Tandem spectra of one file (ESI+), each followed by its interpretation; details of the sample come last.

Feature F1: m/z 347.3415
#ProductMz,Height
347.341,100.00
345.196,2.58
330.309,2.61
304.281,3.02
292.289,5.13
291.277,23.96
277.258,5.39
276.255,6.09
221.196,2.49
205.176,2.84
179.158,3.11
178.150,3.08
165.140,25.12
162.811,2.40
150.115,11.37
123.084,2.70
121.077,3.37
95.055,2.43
Tentative formulas, best first: C23H43N2+, score 0.23. Small ions: 165.140 C10H17N2+. Retention time: 9.0 min.

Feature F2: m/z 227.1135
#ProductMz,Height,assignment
225.048,19.59,
225.015,7.85,
210.115,8.18,
207.028,8.18,
192.081,5.84,
192.003,6.16,
186.094,6.88,
162.082,5.84,
157.077,5.32,
156.078,26.22,
136.091,12.46,
136.061,6.43,
122.069,5.51,
111.060,9.28,
110.072,100.00,C5H8N3+
105.078,6.10,
96.018,6.68,C3H2N3O+
95.062,8.04,C5H7N2+
[M+H]+ of C9H14N4O3; a weak lead is Carnosine, NCCC(=O)NC(Cc1cnc[nH]1)C(=O)O or something close to it. (p = 0.58). Retention time: 3.5 min.
Structure candidates for C9H14N4O3 [M+H]+, most likely first: Carnosine, NCCC(=O)NC(Cc1cnc[nH]1)C(=O)O: 38%; NCCC(=O)NC(Cc1ncc[nH]1)C(=O)O: 27%; Alanylhistidine, CC(N)C(=O)NC(Cc1cnc[nH]1)C(=O)O: 9%; other: 26%

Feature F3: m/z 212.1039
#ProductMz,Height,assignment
212.101,19.31,precursor
194.102,5.75,
168.110,6.13,
167.077,4.91,
166.101,5.33,
165.140,4.30,
154.063,4.96,
153.067,20.58,C7H9N2O2+ (C2H5NO lost)
150.097,4.16,
135.056,18.15,C7H7N2O+ (C2H7NO2 lost)
126.101,9.92,C6H12N3+ (C3H2O3 lost)
124.089,11.04,
110.073,19.97,
109.077,100.00,C6H9N2+
107.064,9.08,
97.073,5.29,
96.070,29.15,
95.062,20.40,C5H7N2+
[M+H]+ of C9H13N3O3; probably N-Acetyl-3-methylhistidine, CC(=O)NC(Cc1cncn1C)C(=O)O or a near isomer. Likely class: Carboxylic acids and derivatives. (p = 0.80). Retention time: 3.4 min.
Structure candidates for C9H13N3O3 [M+H]+, most likely first: N-Acetyl-3-methylhistidine, CC(=O)NC(Cc1cncn1C)C(=O)O: 38%; other: 62%

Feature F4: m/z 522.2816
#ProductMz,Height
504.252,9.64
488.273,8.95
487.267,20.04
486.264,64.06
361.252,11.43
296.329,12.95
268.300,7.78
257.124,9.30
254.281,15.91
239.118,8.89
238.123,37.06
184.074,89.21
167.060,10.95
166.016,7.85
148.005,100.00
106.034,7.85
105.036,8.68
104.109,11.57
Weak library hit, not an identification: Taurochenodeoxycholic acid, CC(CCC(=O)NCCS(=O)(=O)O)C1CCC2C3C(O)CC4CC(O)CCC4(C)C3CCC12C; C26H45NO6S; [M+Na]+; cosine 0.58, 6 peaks. Neutral losses: 2 H2O to 486.264. Retention time: 8.5 min.

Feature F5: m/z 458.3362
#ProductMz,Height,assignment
458.336,100.00,precursor
441.335,15.93,
440.328,66.89,C27H42N3O2+ (H2O lost)
423.322,16.96,
422.314,94.82,C27H40N3O+ (2 H2O lost)
422.250,10.10,
284.249,10.19,
283.242,33.96,C21H31+
175.149,9.51,C13H19+
168.114,8.99,
166.097,8.83,C8H12N3O+
161.130,10.51,C7H17N2O2+
147.117,9.35,C11H15+
145.102,8.94,C11H13+
140.083,50.49,C6H10N3O+
138.067,47.24,C6H8N3O+
126.068,14.06,
121.100,21.12,C9H13+
C27H44N3O3+; most likely C27H43N3O3 as [M+H]+. No structure assigned. Likely class: Steroids and steroid derivatives. (p = 0.74). Retention time: 4.7 min.

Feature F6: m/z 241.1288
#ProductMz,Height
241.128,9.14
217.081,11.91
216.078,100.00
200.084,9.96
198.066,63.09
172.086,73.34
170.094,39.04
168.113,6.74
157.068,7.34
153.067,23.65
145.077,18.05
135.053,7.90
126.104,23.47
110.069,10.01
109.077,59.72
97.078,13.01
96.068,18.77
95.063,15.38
The ion is C10H17N4O3+. Retention time: 3.4 min.

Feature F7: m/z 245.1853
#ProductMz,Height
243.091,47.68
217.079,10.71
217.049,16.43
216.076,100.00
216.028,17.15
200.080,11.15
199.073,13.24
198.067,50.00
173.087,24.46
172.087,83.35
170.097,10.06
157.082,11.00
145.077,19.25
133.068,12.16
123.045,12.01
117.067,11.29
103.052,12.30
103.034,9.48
Unknown. Retention time: 3.5 min.

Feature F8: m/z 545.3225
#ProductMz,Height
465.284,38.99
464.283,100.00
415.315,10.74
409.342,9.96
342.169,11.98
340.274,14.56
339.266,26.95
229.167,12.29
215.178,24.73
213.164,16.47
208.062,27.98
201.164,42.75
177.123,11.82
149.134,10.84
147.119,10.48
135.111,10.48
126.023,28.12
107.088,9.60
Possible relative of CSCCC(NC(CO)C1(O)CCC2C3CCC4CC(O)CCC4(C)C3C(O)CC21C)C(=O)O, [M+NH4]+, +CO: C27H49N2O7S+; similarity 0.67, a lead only. Retention time: 5.2 min.

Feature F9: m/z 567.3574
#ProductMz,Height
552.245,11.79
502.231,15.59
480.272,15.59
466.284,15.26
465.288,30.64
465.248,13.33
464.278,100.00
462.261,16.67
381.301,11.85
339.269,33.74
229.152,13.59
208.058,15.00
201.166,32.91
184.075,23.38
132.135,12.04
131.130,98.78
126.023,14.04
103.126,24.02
Small ions: 131.130 C5H15N4+. Retention time: 4.0 min.

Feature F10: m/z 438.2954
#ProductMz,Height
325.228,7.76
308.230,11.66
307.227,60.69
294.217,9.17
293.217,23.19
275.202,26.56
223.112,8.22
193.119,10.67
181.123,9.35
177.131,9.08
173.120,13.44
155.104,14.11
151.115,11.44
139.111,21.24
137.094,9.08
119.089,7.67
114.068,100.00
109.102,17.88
Tentative formulas, best first: C23H40N3O5+, score 0.15. Small ions: 109.102 C8H13+. Retention time: 4.7 min.

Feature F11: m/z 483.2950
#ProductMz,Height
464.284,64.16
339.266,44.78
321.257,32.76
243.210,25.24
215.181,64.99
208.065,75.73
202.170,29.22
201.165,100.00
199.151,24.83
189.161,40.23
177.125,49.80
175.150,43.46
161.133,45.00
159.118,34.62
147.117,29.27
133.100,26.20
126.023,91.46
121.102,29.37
Small ions: 161.133 C12H17+, 147.117 C11H15+, 121.102 C9H13+. Retention time: 4.9 min.

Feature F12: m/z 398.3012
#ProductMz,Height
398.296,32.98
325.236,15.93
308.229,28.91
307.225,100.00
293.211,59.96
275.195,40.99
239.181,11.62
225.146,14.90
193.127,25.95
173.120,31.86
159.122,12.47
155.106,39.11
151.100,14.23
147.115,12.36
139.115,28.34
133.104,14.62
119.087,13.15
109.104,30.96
No confident match or formula. Retention time: 4.7 min.

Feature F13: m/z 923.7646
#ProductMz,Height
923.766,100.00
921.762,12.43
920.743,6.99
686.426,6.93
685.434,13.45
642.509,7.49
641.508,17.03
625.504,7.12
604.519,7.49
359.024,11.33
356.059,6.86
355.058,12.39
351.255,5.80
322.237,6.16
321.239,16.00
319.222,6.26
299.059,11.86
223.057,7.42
Likely siloxane background ion. A better scan would help confirm this. (p = 0.93). Retention time: 9.8 min.

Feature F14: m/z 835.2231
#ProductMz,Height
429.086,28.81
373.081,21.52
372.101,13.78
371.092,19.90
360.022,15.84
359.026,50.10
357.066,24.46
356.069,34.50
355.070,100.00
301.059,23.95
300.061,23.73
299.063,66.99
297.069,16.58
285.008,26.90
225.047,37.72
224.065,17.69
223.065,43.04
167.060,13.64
Likely siloxane background ion. (p = 0.95). Retention time: 9.9 min.

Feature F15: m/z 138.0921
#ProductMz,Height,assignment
122.060,3.35,
121.065,60.40,C8H9O+ (NH3 lost)
119.038,8.40,
113.036,3.17,
110.032,7.10,
108.080,3.75,
104.062,6.17,
103.055,100.00,C8H7+ (H2O + NH3 lost)
102.045,10.90,
96.039,3.62,
95.079,3.22,
95.044,4.65,
Ion formula probably C8H12NO+. A better scan would help confirm this. (p = 0.73). Retention time: 0.5 min.

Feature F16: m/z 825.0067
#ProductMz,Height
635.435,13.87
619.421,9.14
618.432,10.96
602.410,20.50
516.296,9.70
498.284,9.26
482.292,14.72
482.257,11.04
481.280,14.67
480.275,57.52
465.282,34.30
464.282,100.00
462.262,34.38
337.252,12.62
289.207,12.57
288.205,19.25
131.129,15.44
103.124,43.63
Small ions: 131.129 C5H15N4+, 103.124 C5H15N2+. Retention time: 4.0 min.

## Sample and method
Source given for the study: animalia
MS platform: maXis
Preparation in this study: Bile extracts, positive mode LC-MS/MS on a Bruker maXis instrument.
Method: positive mode LC-MS/MS, maXis
Material: bile
Title: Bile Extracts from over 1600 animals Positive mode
Keywords: Bile Acids, Animals, Bile Salts
